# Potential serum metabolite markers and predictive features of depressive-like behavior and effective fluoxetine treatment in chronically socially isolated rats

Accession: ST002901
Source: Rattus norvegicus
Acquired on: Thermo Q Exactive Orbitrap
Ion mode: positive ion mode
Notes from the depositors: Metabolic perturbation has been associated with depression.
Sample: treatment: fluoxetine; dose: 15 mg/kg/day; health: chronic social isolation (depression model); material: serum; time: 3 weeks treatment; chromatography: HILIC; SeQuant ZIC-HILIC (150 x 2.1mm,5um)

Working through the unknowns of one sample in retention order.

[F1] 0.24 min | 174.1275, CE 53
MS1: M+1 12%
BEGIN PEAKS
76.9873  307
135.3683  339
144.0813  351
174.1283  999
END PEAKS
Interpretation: Ion formula probably C12H16N+. This scan alone may not settle the call.

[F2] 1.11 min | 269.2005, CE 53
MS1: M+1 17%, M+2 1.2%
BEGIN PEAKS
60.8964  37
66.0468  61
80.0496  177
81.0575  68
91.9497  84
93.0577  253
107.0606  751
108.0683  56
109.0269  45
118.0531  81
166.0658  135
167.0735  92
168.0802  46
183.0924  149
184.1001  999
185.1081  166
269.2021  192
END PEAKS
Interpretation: Best structure, with high confidence: 6PPD, CC(C)CC(C)Nc1ccc(Nc2ccccc2)cc1 (C18H24N2, [M+H]+). Class: Organonitrogen compounds. This scan alone may not settle the call.
Possible structures for C18H24N2 [M+H]+ (probability): 6PPD, CC(C)CC(C)Nc1ccc(Nc2ccccc2)cc1, p=93%; not listed, p=7%
Fragment ions: 269.2021 C18H25N2+ (precursor); 185.1081 C12H13N2+; 184.1001 C12H12N2+•; 183.0924 C12H11N2+; 107.0606 C6H7N2+; 93.0577 C6H7N+•; 80.0496 C5H6N+

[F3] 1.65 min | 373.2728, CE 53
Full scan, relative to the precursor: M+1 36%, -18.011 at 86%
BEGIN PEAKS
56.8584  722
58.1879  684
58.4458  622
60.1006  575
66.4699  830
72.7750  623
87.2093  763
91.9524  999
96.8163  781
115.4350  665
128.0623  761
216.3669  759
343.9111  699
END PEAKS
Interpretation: Ion formula probably C24H37O3+. Much of the strong signal is not assigned to this ion.

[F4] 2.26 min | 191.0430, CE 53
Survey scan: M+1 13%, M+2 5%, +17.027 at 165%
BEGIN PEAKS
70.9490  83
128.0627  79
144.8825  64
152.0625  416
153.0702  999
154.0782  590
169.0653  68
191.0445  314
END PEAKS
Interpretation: Ion formula probably C12H10Cl+. What was isolated is the M+2 isotope of that ion.

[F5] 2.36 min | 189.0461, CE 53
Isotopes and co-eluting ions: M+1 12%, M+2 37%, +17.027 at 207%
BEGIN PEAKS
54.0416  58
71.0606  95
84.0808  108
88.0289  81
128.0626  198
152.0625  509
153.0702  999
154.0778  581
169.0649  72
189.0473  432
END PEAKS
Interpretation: Precursor loses HCl to 153.0702. Formula: undetermined. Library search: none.

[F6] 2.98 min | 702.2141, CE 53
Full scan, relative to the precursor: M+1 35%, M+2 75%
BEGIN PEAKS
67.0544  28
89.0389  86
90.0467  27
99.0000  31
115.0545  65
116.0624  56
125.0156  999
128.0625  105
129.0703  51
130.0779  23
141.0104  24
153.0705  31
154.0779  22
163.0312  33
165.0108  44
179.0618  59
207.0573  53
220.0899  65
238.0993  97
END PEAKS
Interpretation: Candidate ion formulas, none certain: C31H41ClNO15+ 0.13. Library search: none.

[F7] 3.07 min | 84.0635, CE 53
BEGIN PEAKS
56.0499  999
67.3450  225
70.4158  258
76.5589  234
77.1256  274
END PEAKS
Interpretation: Ion C4H7N2+, likely [M+H]+ of C4H6N2; structure open. What was isolated is the M+1 isotope of that ion.

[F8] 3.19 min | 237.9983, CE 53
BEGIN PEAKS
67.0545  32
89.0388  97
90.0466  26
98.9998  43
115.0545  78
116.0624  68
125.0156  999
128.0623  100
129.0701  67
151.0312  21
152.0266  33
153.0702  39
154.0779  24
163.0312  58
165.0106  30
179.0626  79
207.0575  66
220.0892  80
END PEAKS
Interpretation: Formula: undetermined. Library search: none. The spectrum may be mixed.

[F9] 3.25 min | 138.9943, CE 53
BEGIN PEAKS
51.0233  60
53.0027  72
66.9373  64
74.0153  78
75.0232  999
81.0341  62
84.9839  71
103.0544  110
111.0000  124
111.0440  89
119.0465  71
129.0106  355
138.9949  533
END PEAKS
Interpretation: Ion formula probably C7H4ClO+.
Fragment ions: 138.9949 C7H4ClO+ (precursor); 111.0000 C6H4Cl+; 84.9839 C4H2Cl+; 53.0027 C3HO+; 51.0233 C4H3+

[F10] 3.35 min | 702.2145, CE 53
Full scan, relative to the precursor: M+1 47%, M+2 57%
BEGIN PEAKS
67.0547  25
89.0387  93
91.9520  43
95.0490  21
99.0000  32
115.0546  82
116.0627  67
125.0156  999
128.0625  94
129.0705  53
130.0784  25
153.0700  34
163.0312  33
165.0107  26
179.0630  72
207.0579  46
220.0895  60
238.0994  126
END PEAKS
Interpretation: Candidate ion formulas, none certain: C30H41NO16P+ 0.38; C31H41ClNO15+ 0.10. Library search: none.

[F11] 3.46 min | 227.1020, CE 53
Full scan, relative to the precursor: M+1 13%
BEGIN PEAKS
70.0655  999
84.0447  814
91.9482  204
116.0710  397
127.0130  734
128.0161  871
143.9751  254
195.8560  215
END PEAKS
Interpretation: Ion formula probably C10H15N2O4+. The call may need more than this one scan.

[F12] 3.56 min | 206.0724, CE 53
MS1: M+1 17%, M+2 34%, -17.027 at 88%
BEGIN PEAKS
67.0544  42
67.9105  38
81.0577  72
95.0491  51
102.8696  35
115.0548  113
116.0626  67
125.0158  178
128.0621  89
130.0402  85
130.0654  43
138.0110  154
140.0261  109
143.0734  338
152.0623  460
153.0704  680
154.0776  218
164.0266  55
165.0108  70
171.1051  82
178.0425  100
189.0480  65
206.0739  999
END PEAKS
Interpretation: The ion is C12H13ClN+. Another ion of the same compound would help confirm this.
Fragment ions: 206.0739 C12H13ClN+ (precursor); 189.0480 C12H10Cl+; 178.0425 C10H9ClN+; 171.1051 C12H13N+•; 164.0266 C9H7ClN+; 154.0776 C12H10+•; 143.0734 C10H9N+•; 140.0261 C7H7ClN+; 138.0110 C7H5ClN+; 130.0654 C9H8N+; 128.0621 C10H8+•; 125.0158 C7H6Cl+; 115.0548 C9H7+; 67.0544 C5H7+

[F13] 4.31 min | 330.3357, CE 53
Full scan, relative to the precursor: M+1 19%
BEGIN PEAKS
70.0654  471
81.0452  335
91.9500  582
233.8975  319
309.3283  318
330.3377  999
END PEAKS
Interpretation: Ion formula probably C20H44NO2+. Much of the strong signal is not assigned to this ion.

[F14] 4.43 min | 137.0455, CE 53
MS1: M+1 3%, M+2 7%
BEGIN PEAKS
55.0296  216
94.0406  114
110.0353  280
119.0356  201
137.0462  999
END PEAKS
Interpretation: Ion C5H5N4O+, likely [M+H]+ of C5H4N4O; structure open.
Possible structures for C5H4N4O [M+H]+ (probability): Allopurinol, Oc1ncnc2n[nH]cc12, p=30%; Hypoxanthine, Oc1ncnc2nc[nH]c12, p=19%; not listed, p=51%
Fragment ions: 137.0462 C5H5N4O+ (precursor); 119.0356 C5H3N4+; 110.0353 C4H4N3O+; 94.0406 C4H4N3+; 55.0296 C2H3N2+

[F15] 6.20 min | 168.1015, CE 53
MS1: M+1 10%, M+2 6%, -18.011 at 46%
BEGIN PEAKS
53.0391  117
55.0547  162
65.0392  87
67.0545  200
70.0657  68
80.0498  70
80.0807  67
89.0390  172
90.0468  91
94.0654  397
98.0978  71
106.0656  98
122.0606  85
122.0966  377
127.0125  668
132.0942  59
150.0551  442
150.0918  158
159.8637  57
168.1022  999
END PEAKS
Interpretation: The ion is C9H14NO2+.
Possible structures (probability): Ecgonine, CN1C2CCC1C(C(=O)O)C(O)C2 as [M+H-H2O]+, p=26%; CC1=CC(C2CCCN2)OC1=O as [M+H]+, p=5%; not listed, p=69%
Fragment ions: 168.1022 C9H14NO2+ (precursor); 150.0918 C9H12NO+; 122.0966 C8H12N+; 122.0606 C7H8NO+; 106.0656 C7H8N+; 94.0654 C6H8N+; 90.0468 C7H6+•; 89.0390 C7H5+; 80.0498 C5H6N+; 70.0657 C4H8N+; 67.0545 C5H7+; 65.0392 C5H5+; 55.0547 C4H7+; 53.0391 C4H5+

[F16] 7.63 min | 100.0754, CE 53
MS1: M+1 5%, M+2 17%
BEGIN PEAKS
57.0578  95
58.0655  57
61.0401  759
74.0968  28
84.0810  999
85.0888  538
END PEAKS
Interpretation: Ion formula probably C5H10NO+. Possibly formed in the source. Much of the strong signal is not assigned to this ion.

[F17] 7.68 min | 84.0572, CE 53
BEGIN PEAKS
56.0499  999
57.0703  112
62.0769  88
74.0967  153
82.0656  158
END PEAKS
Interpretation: Formula: undetermined. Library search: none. The spectrum may be mixed.

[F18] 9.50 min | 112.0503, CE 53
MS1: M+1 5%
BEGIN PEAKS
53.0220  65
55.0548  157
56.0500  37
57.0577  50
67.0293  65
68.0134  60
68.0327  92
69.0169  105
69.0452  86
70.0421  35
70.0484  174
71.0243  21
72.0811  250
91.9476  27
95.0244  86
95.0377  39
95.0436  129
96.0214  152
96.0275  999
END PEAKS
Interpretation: Ion C4H6N3O+, likely [M+H]+ of C4H5N3O; structure open. Much of the strong signal is not assigned to this ion.

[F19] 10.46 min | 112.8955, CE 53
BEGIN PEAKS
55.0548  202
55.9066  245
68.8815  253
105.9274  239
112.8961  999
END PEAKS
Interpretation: Reads as inorganic or metal-containing ion.
